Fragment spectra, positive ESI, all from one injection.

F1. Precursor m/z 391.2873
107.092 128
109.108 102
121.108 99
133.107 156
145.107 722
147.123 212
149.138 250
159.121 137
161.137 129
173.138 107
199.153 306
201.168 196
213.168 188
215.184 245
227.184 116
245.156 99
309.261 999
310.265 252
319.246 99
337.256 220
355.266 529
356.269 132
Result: Composition C24H39O4+; not identified further. This scan alone may not settle the call. Some main peaks are unassigned, so the spectrum may be mixed. Observed at 5.8 min.

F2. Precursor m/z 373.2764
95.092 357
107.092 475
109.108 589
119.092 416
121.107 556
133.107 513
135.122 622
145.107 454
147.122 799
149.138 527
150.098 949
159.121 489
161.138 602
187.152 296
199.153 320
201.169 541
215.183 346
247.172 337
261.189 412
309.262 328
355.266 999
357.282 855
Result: Composition C24H37O3+; not identified further. Some main peaks are unassigned, so the spectrum may be mixed. Observed at 5.9 min.

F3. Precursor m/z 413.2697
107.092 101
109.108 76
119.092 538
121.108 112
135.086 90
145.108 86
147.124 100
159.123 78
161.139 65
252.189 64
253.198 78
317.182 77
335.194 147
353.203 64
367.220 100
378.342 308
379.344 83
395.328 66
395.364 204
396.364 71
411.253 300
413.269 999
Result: Ion formula probably C24H38NaO4+. This scan alone may not settle the call. Some main peaks are unassigned, so the spectrum may be mixed. Observed at 5.9 min.

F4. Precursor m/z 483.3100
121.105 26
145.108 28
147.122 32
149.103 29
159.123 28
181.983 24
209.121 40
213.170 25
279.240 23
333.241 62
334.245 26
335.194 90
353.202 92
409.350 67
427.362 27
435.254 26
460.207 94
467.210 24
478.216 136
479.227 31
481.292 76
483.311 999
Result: By mass alone: 145.108 C5H13N4O+. Formula: undetermined. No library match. Observed at 6.0 min.

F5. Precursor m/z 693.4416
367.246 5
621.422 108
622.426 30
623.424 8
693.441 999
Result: Likely formula C33H66O13 ([M+Na]+, ion C33H66NaO13+). This ion alone may not settle the call. (p = 0.79). Observed at 6.0 min.

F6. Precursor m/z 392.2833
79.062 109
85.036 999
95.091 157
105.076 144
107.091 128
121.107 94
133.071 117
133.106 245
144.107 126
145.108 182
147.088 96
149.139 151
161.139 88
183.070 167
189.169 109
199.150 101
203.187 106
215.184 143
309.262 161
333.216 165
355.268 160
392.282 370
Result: Ion formula probably C23H38NO4+. This scan alone may not settle the call. Observed at 6.1 min.

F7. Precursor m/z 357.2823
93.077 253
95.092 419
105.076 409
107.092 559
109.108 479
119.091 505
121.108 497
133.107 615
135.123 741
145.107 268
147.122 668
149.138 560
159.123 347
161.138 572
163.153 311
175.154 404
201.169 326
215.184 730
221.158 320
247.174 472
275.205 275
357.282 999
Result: Ion formula probably C24H37O2+. This scan alone may not settle the call. Some main peaks are unassigned, so the spectrum may be mixed. Observed at 6.1 min.

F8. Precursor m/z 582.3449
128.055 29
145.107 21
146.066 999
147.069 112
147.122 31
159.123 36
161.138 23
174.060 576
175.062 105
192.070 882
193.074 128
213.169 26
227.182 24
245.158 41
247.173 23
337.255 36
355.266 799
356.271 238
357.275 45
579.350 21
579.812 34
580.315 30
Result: Composition C34H48NO7+; not identified further. This scan alone may not settle the call. Observed at 6.3 min.

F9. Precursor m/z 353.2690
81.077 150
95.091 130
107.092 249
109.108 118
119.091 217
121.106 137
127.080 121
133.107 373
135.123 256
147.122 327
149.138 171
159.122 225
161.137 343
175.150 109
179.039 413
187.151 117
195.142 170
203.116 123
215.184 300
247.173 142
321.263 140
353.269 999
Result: Ion formula probably C21H37O4+. This scan alone may not settle the call. Some main peaks are unassigned, so the spectrum may be mixed. Observed at 6.4 min.

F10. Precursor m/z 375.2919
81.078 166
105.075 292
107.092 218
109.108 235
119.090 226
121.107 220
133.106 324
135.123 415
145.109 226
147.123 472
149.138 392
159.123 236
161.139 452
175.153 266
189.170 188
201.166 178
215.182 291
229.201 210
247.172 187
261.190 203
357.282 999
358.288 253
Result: Composition C24H39O3+; not identified further. Some main peaks are unassigned, so the spectrum may be mixed. Observed at 6.4 min.

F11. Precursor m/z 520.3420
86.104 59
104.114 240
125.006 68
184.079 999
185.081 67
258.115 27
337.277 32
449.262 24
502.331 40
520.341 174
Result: Likely formula C26H50NO7P ([M+H]+, ion C26H51NO7P+). (p = 0.94). Observed at 6.4 min.
Assigned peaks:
520.341 C26H51NO7P+ precursor
184.079 C12H10NO+

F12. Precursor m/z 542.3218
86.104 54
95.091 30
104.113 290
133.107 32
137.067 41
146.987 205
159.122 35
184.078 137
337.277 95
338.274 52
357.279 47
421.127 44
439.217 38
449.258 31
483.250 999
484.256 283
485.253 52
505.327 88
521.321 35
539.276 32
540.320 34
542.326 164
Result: Ion formula probably C26H50NNaO7P+. (p = 0.70). Observed at 6.5 min.
Assigned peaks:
483.250 C23H41NaO7P+ loss of C3H9N
337.277 C21H37O3+
184.078 C12H10NO+

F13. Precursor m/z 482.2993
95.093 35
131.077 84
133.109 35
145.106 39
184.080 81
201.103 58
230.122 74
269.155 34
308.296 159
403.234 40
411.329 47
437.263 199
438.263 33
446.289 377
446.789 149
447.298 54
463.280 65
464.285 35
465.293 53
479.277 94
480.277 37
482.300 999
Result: Ranked ion formulas (unconfirmed): C26H44NO5S+ 0.09. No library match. Observed at 6.5 min.

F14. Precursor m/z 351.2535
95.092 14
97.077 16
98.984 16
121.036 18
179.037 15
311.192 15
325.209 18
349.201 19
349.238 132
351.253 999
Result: Ion formula probably C19H36NaO4+. This ion alone may not settle the call. Observed at 6.6 min.

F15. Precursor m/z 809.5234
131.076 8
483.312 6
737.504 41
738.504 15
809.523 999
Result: Ion formula probably C39H78NaO15+. This ion alone may not settle the call. (p = 0.67). Observed at 6.6 min.

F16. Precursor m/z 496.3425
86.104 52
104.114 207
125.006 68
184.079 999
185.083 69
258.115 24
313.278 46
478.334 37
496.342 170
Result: Composition C24H51NO7P+; not identified further. This scan alone may not settle the call. Some main peaks are unassigned, so the spectrum may be mixed. Observed at 6.7 min.

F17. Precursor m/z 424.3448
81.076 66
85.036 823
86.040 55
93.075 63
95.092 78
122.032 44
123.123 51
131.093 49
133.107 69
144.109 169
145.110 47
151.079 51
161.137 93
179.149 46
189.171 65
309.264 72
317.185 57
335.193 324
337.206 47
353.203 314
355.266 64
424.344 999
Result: Ion formula probably C25H46NO4+. This scan alone may not settle the call. Observed at 6.7 min.

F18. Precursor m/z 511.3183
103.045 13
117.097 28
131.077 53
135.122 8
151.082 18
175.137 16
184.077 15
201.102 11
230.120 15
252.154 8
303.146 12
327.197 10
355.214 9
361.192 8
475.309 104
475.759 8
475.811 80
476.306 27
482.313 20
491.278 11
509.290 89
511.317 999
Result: Composition C26H49NaO6P+; not identified further. This ion alone may not settle the call. Observed at 6.8 min.

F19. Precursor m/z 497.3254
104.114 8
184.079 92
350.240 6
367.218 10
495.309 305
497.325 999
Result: Ion formula probably C29H46NaO5+. This scan alone may not settle the call. Observed at 6.9 min.

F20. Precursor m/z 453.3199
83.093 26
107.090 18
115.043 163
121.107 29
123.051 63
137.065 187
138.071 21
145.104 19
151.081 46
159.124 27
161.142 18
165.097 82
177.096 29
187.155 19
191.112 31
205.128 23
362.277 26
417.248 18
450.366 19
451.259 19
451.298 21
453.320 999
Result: Ion formula probably C24H46NaO6+. This scan alone may not settle the call. Observed at 6.9 min.

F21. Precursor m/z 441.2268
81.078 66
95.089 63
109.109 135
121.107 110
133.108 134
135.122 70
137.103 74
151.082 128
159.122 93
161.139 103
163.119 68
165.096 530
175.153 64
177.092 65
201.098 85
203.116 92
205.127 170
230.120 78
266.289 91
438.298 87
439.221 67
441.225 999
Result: Composition C24H34NaO6+; not identified further. This scan alone may not settle the call. Some main peaks are unassigned, so the spectrum may be mixed. Observed at 7.0 min.

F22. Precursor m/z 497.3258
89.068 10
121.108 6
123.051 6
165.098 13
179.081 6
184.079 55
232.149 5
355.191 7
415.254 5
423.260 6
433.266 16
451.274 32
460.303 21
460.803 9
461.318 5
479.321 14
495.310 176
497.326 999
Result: Ion formula probably C29H46NaO5+. This scan alone may not settle the call. Observed at 7.0 min.

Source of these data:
Source: Mus musculus
MS platform: impact
Preparation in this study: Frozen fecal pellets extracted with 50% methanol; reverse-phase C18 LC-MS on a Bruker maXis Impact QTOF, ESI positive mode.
Infection phase: post
Method: LC-MS C18 positive ESI, maXis Impact
Time: day 7 post-infection
Extract: 50% methanol
Health: Chagas disease (infected)
Material: feces
Latitude and longitude as deposited: 32.84 N, 117.26 W
Treatment: Trypanosoma cruzi infection (CL+Luc)
Accession: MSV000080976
